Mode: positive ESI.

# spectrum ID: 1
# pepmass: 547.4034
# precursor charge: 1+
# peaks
120.996;1000 (C3H5O3S+)
102.985;290 (C3H3O2S+)
193.017;127 (C6H9O5S+)
Assignment: Ion formula probably C30H59O6S+. Estimated probability 0.88. Retention 1004 s.

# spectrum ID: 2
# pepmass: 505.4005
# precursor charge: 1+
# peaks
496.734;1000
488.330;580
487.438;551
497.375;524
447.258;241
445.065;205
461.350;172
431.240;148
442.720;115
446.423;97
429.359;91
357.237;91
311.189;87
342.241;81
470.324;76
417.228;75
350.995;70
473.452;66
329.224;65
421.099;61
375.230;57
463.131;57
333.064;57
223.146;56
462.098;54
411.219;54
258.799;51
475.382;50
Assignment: Ion formula probably C30H53N2O4+. This scan alone may not settle the call. Some main peaks are unassigned, so the spectrum may be mixed. Retention 1003 s.

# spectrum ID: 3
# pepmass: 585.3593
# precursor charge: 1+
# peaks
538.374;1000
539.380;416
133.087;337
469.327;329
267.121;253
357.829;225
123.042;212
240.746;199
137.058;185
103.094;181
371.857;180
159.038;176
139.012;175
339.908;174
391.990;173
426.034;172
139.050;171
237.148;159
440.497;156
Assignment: Ion formula probably C30H58KO6S+. This ion alone may not settle the call. Retention 1004 s.

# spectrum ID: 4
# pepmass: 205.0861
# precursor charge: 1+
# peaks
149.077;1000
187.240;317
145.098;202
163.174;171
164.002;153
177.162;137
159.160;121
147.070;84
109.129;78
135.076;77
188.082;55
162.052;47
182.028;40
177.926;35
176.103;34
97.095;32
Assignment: Ion formula probably C12H13O3+. This scan alone may not settle the call. Some main peaks are unassigned, so the spectrum may be mixed. Retention 1009 s.

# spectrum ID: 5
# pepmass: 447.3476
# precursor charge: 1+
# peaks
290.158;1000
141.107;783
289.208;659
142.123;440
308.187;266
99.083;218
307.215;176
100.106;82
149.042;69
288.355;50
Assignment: Ion formula probably C28H47O4+. Some main peaks are unassigned, so the spectrum may be mixed. Retention 1007 s.

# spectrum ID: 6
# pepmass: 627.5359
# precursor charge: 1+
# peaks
341.306;1000 (C21H41O3+)
627.536;398 (C41H71O4+ precursor)
95.086;281 (C7H11+)
203.180;220 (C15H23+)
119.086;218 (C9H11+)
109.101;193 (C8H13+)
133.102;178 (C10H13+)
91.054;170 (C7H7+)
105.070;159 (C8H9+)
123.117;110 (C9H15+)
97.101;106 (C7H13+)
121.101;94 (C9H13+)
93.070;94 (C7H9+)
395.317;93 (C24H43O4+)
131.086;89 (C10H11+)
107.086;82 (C8H11+)
117.070;79 (C9H9+)
147.117;79 (C11H15+)
267.269;64 (C18H35O+)
269.227;61 (C20H29+)
111.117;58 (C8H15+)
171.117;57 (C13H15+)
137.133;56 (C10H17+)
145.101;52 (C11H13+)
157.101;51 (C12H13+)
161.133;47 (C12H17+)
135.117;45 (C10H15+)
175.148;40
Assignment: Ion formula probably C41H71O4+. Retention 1019 s.

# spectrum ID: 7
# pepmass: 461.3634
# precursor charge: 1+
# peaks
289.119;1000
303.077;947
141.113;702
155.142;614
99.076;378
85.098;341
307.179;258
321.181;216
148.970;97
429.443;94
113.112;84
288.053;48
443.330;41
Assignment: Ion formula probably C29H49O4+. This scan alone may not settle the call. Some main peaks are unassigned, so the spectrum may be mixed. Retention 1008 s.

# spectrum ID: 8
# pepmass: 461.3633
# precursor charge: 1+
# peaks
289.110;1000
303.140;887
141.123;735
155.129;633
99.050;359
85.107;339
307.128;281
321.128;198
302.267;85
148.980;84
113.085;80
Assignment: Ion formula probably C29H49O4+. This scan alone may not settle the call. Some main peaks are unassigned, so the spectrum may be mixed. Retention 998 s.

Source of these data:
Organism or sample type: Homo sapiens
Instrument: LTQ Velos ETD
Clinical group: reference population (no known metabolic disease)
Material: cerebrospinal fluid
Method: lipidomics LC-MS/MS positive mode
Data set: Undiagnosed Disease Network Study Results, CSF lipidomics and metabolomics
